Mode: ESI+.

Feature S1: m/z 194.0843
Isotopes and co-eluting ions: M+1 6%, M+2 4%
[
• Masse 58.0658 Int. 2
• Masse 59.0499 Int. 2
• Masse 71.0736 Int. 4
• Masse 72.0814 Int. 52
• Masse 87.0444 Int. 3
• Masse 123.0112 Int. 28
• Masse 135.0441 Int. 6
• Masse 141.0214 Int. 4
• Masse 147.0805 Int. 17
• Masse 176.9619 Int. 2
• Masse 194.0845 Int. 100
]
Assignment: Tentative composition C7H16NO3S+. Estimated probability 0.77. RT = 13.9 min Energy setting: 35.
Assigned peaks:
194.0845 C7H16NO3S+ precursor
123.0112 C3H7O3S+
87.0444 C4H7O2+
72.0814 C4H10N+

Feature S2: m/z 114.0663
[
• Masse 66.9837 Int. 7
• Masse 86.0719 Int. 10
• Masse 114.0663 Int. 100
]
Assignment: Ion C4H8N3O+, likely [M+H]+ of C4H7N3O; structure open. This scan alone may not settle the call. Estimated probability 0.78. RT = 13.8 min Energy setting: 35.
Candidates, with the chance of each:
Creatinine, CN1CC(=O)NC1=N as [M+H]+, p=0.39
Creatine, CN(CC(=O)O)C(=N)N as [M+H-H2O]+, p=0.05
2-amino-3-methylimidazol-4-ol, Cn1c(O)cnc1N as [M+H]+, p=0.03
something else, p=0.53
Assigned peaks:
114.0663 C4H8N3O+ precursor
86.0719 C3H8N3+

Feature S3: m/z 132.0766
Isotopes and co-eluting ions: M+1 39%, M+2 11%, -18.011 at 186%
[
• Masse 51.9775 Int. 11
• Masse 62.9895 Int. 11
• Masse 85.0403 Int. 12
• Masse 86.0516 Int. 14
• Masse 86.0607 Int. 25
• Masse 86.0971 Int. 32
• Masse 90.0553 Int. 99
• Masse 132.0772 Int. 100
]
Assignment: Low-mass fragments fit 90.0553 C3H8NO2+, 86.0607 C4H8NO+, 85.0403 C3H5N2O+. No formula scored well. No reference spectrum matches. RT = 13.7 min Energy setting: 35.

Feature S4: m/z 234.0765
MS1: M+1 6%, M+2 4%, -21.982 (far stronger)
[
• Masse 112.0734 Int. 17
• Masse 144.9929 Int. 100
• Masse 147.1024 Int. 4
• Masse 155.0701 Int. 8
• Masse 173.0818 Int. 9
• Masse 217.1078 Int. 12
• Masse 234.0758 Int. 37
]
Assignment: Tentatively C[N+](C)(CCO)CCCS(=O)(=O)[O-] (C7H17NO4S, [M+Na]+). Estimated probability 0.59. RT = 14.1 min Energy setting: 35.
Candidates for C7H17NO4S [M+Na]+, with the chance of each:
C[N+](C)(CCO)CCCS(=O)(=O)[O-], p=0.59
something else, p=0.41
Assigned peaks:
234.0758 C7H17NNaO4S+ precursor
144.9929 C3H6NaO3S+
112.0734 C4H11NNaO+

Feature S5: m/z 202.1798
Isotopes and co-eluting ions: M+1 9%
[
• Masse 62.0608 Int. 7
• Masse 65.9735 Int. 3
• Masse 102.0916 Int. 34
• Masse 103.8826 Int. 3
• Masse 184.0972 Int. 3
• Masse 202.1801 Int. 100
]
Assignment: [M+H]+ of C11H23NO2, probably 4-Hydroxy-1-(2-hydroxyethyl)-2,2,6,6-tetramethylpiperidine, CC1(C)CC(O)CC(C)(C)N1CCO. Estimated probability 0.77. RT = 13.8 min Energy setting: 35.
Candidates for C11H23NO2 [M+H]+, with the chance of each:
4-Hydroxy-1-(2-hydroxyethyl)-2,2,6,6-tetramethylpiperidine, CC1(C)CC(O)CC(C)(C)N1CCO, p=0.77
1-(methoxymethyl)-2,2,6,6-tetramethylpiperidin-4-ol, COCN1C(C)(C)CC(O)CC1(C)C, p=0.03
something else, p=0.20
Assigned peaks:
202.1801 C11H24NO2+ precursor
102.0916 C5H12NO+
62.0608 C2H8NO+

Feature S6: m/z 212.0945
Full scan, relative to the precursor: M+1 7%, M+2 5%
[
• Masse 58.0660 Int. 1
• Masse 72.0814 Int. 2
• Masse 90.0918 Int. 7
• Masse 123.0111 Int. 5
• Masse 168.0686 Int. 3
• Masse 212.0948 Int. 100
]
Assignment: Ion formula C7H18NO4S+; adduct and structure open. Estimated probability 1.00. RT = 13.9 min Energy setting: 35.
Candidates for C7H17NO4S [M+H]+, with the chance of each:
C[N+](C)(CCO)CCCS(=O)(=O)[O-], p=0.30
something else, p=0.70
Assigned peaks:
212.0948 C7H18NO4S+ precursor
168.0686 C5H14NO3S+
123.0111 C3H7O3S+
90.0918 C4H12NO+
72.0814 C4H10N+
58.0660 C3H8N+

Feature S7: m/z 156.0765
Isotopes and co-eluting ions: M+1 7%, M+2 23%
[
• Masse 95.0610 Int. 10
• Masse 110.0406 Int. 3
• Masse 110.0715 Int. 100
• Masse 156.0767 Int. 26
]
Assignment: Ion C6H10N3O2+, likely [M+H]+ of C6H9N3O2; structure open. Estimated probability 0.72. RT = 13.6 min Energy setting: 35.
Candidates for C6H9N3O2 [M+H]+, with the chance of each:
histidine, NC(Cc1c[nH]cn1)C(=O)O, p=0.36
3-Imidazolyl-alanine, NC(Cc1ncc[nH]1)C(=O)O, p=0.07
Cc1ncc(N)n1CC(=O)O (in silico), p=0.04
something else, p=0.53
Assigned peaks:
156.0767 C6H10N3O2+ precursor
110.0715 C5H8N3+
95.0610 C5H7N2+

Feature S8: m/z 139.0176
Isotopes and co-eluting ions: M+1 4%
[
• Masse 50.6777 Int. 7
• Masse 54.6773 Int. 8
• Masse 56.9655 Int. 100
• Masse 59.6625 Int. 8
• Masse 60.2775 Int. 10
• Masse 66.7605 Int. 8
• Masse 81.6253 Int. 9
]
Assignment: Reads as calcium adduct ion (CaC4H7N2O+). This scan alone may not settle the call. Estimated probability 0.90. RT = 13.7 min Energy setting: 40.

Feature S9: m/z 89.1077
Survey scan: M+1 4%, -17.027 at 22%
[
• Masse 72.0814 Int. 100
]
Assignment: [M+H]+ of C4H12N2, probably Putrescine, NCCCCN. Class: Organonitrogen compounds. Estimated probability 0.90. RT = 14.0 min Energy setting: 35.
Candidates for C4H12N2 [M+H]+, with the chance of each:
Putrescine, NCCCCN, p=0.90
something else, p=0.10
Assigned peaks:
72.0814 C4H10N+

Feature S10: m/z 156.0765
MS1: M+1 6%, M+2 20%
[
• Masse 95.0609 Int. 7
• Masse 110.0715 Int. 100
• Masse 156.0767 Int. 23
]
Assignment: Ion C6H10N3O2+, likely [M+H]+ of C6H9N3O2; structure open. Estimated probability 0.77. RT = 14.1 min Energy setting: 35.
Candidates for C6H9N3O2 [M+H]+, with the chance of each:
histidine, NC(Cc1c[nH]cn1)C(=O)O, p=0.32
3-(1-Pyrazolyl)-alanine, NC(Cn1cccn1)C(=O)O, p=0.03
Cc1ncc(N)n1CC(=O)O (in silico), p=0.03
something else, p=0.62
Assigned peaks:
156.0767 C6H10N3O2+ precursor
110.0715 C5H8N3+
95.0609 C5H7N2+

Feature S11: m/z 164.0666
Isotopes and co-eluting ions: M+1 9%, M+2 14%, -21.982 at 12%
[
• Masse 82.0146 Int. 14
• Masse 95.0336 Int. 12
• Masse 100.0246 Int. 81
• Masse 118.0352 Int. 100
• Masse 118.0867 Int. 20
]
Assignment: Reads as magnesium adduct ion (MgC6H10N3O+). Estimated probability 0.65. RT = 13.9 min Energy setting: 35.

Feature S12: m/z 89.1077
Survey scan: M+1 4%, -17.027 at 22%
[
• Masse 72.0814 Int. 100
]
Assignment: [M+H]+ of C4H12N2, probably Putrescine, NCCCCN. Estimated probability 0.90. RT = 13.6 min Energy setting: 35.
Candidates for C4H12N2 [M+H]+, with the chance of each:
Putrescine, NCCCCN, p=0.90
something else, p=0.10
Assigned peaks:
72.0814 C4H10N+

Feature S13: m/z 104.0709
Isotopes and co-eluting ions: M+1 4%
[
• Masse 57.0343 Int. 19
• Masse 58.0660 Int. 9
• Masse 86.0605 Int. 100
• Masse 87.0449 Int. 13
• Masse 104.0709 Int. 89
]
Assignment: Tentatively 3-aminoisobutanoic acid, CC(CN)C(=O)O (C4H9NO2, [M+H]+). Estimated probability 0.62. RT = 13.9 min Energy setting: 35.
Candidates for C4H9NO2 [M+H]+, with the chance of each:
3-aminoisobutanoic acid, CC(CN)C(=O)O, p=0.62
something else, p=0.38
Assigned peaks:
104.0709 C4H10NO2+ precursor
87.0449 C4H7O2+
86.0605 C4H8NO+
58.0660 C3H8N+
57.0343 C3H5O+

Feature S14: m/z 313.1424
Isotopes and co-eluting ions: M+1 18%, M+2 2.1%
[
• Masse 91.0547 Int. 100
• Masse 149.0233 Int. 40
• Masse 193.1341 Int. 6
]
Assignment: [M+H]+ of C19H20O4; probably Benzyl butyl phthalate, CCCCOC(=O)c1ccccc1C(=O)OCc1ccccc1 or a near isomer. Estimated probability 0.86. RT = 13.8 min Energy setting: 35.
Candidates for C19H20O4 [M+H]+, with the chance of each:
Benzyl butyl phthalate, CCCCOC(=O)c1ccccc1C(=O)OCc1ccccc1, p=0.86
something else, p=0.14
Assigned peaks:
149.0233 C8H5O3+
91.0547 C7H7+

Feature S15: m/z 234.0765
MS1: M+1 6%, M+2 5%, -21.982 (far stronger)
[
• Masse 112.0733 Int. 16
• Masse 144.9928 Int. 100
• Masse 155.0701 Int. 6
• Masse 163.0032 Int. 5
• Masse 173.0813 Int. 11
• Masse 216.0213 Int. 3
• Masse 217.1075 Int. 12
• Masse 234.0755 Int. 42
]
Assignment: Tentatively C[N+](C)(CCO)CCCS(=O)(=O)[O-] (C7H17NO4S, [M+Na]+). Estimated probability 0.59. RT = 13.6 min Energy setting: 35.
Candidates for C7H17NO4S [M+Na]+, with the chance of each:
C[N+](C)(CCO)CCCS(=O)(=O)[O-], p=0.59
something else, p=0.41
Assigned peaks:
234.0755 C7H17NNaO4S+ precursor
163.0032 C3H8NaO4S+
144.9928 C3H6NaO3S+
112.0733 C4H11NNaO+

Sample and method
Species: Mus musculus
Instrument: Thermo Q Exactive Orbitrap
Run details: material: fetal brain; time: embryonic day 15; genotype: wild type dam; treatment: 13C-glucose infusion of dam for 3 hours; health: normal pregnancy (euglycemic); chromatography: HILIC; SeQuant ZIC-HILIC (150 x 2.1mm,5um)
Dataset: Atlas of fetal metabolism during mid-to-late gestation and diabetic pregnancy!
